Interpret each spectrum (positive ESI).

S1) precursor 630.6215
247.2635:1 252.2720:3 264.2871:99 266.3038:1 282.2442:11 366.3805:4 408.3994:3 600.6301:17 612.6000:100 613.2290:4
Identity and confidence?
Ion formula C42H80NO2+; adduct and structure open. A better scan would help confirm this. Much of the strong signal is not assigned to this ion. Retention time: 23.7 min.

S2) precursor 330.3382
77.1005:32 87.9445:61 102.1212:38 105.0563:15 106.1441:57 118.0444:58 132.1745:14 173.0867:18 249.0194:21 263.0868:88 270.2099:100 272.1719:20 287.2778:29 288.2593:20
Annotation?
Best ion formula, uncertain: C20H44NO2+. Much of the strong signal is not assigned to this ion. Retention time: 24.3 min.

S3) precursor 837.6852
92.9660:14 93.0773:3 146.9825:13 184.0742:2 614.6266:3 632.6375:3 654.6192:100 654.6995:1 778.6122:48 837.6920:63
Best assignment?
Likely the lipid SM 42:1;O2 (C47H95N2O6P, [M+Na]+). Estimated probability 0.82. Retention time: 24.6 min.
Fragment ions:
  837.6920 precursor
  778.6122 C44H86NNaO6P+ (loss of C3H9N)
  654.6192 C42H81NNaO2+
  146.9825 C2H5NaO4P+

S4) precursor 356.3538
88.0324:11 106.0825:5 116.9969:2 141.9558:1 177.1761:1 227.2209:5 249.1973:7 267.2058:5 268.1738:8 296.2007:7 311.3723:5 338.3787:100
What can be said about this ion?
Ion formula C22H46NO2+; adduct and structure open. Much of the strong signal is not assigned to this ion. Retention time: 24.3 min.

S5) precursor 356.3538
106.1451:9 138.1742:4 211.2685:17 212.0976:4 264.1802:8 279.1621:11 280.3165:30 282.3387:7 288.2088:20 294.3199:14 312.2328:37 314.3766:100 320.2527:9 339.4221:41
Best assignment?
Ion formula C22H46NO2+; adduct and structure open. Much of the strong signal is not assigned to this ion. Retention time: 23.9 min.

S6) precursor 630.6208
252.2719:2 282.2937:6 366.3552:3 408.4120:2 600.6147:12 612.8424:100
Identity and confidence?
Ion formula C42H80NO2+; adduct and structure open. A better scan would help confirm this. Much of the strong signal is not assigned to this ion. Retention time: 24.6 min.

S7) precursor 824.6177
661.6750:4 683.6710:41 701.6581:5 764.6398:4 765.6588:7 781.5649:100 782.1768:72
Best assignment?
Best ion formula, uncertain: C45H88NNaO8P+. Much of the strong signal is not assigned to this ion. Retention time: 24.6 min.

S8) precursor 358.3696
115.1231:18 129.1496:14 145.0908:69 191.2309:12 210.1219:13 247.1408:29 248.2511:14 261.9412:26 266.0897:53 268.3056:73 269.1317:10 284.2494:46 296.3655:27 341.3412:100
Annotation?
Best ion formula, uncertain: C22H48NO2+. Retention time: 23.8 min.

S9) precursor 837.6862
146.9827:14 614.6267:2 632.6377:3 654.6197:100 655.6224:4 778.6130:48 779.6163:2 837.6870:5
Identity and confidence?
Likely the lipid SM 42:1;O2 (C47H95N2O6P, [M+Na]+). Estimated probability 0.83. Retention time: 24.4 min.
Fragment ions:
  837.6870 precursor
  778.6130 C44H86NNaO6P+ (loss of C3H9N)
  146.9827 C2H5NaO4P+

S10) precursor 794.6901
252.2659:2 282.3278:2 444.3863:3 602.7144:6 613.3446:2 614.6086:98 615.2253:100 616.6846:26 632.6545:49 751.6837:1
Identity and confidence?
Ion formula C48H92NO7+; adduct and structure open. A better scan would help confirm this. Retention time: 24.6 min.

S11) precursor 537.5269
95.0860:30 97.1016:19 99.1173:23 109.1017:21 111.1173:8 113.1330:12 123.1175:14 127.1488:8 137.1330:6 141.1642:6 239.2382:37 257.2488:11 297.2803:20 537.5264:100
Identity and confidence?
Ranked ion formulas (unconfirmed): C35H69O3+ 0.90. The first would be C35H68O3 as [M+H]+. Assuming C35H69O3+: main product ions: 297.2803 C19H37O2+, 257.2488 C16H33O2+, 239.2382 C16H31O+, 141.1642 C10H21+, 137.1330 C10H17+, 127.1488 C9H19+, 123.1175 C9H15+, 113.1330 C8H17+, 111.1173 C8H15+, 109.1017 C8H13+, 99.1173 C7H15+, 97.1016 C7H13+, 95.0860 C7H11+. Retention time: 24.4 min.

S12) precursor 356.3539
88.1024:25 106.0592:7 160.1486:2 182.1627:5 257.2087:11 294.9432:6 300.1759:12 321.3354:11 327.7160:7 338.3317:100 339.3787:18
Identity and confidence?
Best ion formula, uncertain: C22H46NO2+. Much of the strong signal is not assigned to this ion. Retention time: 24.2 min.

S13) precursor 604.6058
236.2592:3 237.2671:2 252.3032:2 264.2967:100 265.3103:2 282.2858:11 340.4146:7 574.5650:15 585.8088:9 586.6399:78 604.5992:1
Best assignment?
Best ion formula, uncertain: C40H78NO2+. A better scan would help confirm this. Much of the strong signal is not assigned to this ion. Retention time: 23.7 min.

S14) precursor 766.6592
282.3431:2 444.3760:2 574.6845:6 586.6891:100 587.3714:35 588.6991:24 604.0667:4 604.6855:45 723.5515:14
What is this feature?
Ion formula C46H88NO7+; adduct and structure open. A better scan would help confirm this. Much of the strong signal is not assigned to this ion. Retention time: 23.7 min.

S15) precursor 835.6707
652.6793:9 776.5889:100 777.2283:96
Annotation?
Ion formula C47H93N2NaO6P+; adduct and structure open. A better scan would help confirm this. Retention time: 23.6 min.

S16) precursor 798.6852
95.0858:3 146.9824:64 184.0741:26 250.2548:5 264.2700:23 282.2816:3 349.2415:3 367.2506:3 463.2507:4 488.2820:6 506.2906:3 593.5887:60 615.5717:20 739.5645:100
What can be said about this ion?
Best ion formula, uncertain: C47H92NO8+. A better scan would help confirm this. Retention time: 24.2 min.

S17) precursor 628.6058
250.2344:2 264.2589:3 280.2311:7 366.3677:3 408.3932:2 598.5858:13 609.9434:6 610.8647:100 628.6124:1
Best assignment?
Ion formula C42H78NO2+; adduct and structure open. A better scan would help confirm this. Much of the strong signal is not assigned to this ion. Retention time: 23.8 min.

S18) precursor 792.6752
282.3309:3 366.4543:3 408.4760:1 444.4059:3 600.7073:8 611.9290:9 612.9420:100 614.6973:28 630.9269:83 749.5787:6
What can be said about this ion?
Ion formula C48H90NO7+; adduct and structure open. A better scan would help confirm this. Much of the strong signal is not assigned to this ion. Retention time: 23.6 min.

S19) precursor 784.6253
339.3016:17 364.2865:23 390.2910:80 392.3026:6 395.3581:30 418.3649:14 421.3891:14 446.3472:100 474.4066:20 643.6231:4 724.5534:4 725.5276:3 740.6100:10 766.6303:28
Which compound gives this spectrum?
Best ion formula, uncertain: C45H87NO7P+. A better scan would help confirm this. Retention time: 24.1 min.

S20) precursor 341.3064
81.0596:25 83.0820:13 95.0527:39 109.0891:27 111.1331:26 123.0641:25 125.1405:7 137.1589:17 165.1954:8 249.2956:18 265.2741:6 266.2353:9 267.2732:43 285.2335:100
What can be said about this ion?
Ion formula C21H41O3+; adduct and structure open. A better scan would help confirm this. Much of the strong signal is not assigned to this ion. Retention time: 24.5 min.

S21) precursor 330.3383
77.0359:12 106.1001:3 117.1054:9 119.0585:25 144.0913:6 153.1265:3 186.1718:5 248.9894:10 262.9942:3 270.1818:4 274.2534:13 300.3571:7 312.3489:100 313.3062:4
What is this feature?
Best ion formula, uncertain: C20H44NO2+. Much of the strong signal is not assigned to this ion. Retention time: 23.8 min.

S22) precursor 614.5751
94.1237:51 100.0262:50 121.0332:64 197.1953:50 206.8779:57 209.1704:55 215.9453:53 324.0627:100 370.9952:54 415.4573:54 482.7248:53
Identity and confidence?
Best ion formula, uncertain: C37H76NO5+. A better scan would help confirm this. Retention time: 24.4 min.

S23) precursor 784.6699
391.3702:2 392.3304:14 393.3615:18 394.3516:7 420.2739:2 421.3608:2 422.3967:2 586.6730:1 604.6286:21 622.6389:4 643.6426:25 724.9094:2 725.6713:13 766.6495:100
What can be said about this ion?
Best ion formula, uncertain: C46H90NO8+. Retention time: 23.7 min.

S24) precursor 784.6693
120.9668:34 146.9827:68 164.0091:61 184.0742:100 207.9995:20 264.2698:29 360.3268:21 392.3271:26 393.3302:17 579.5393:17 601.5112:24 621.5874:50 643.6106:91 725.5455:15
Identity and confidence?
No confident match or formula. Retention time: 23.8 min.

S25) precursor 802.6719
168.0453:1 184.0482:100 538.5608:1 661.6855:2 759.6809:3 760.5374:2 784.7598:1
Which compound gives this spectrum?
Best ion formula, uncertain: C46H93NO7P+. A better scan would help confirm this. Retention time: 24.2 min.

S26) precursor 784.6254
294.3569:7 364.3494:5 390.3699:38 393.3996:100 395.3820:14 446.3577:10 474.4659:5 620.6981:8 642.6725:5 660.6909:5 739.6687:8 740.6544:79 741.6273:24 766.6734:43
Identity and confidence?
Tentatively the lipid PE 40:1 (C45H88NO8P, [M+H-H2O]+). Retention time: 24.3 min.

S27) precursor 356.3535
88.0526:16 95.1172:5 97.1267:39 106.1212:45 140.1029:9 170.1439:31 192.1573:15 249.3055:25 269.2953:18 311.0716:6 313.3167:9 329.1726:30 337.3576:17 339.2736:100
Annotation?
Best ion formula, uncertain: C22H46NO2+. Much of the strong signal is not assigned to this ion. Retention time: 24.5 min.

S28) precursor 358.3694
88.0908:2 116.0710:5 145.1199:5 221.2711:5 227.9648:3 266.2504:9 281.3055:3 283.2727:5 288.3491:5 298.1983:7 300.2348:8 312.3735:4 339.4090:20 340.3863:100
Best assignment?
Best ion formula, uncertain: C22H48NO2+. Retention time: 24.2 min.

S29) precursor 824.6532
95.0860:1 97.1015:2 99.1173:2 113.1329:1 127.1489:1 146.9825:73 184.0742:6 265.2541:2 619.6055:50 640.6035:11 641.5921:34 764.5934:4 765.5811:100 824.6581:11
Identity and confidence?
Best ion formula, uncertain: C46H92NNaO7P+. Likely class: Glycerophospholipids. Estimated probability 0.64. Retention time: 24.1 min.
Fragment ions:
  824.6581 precursor
  765.5811 C43H83NaO7P+ (loss of C3H9N)
  641.5921 C43H77O3+
  640.6035 C41H79NNaO2+
  146.9825 C2H5NaO4P+

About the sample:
Species: Homo sapiens
Instrument: LTQ Orbitrap Velos
Material: cells
Time: 48 h
Strain: HEK293T
Treatment: viral protein NSP7 plasmid
Dataset: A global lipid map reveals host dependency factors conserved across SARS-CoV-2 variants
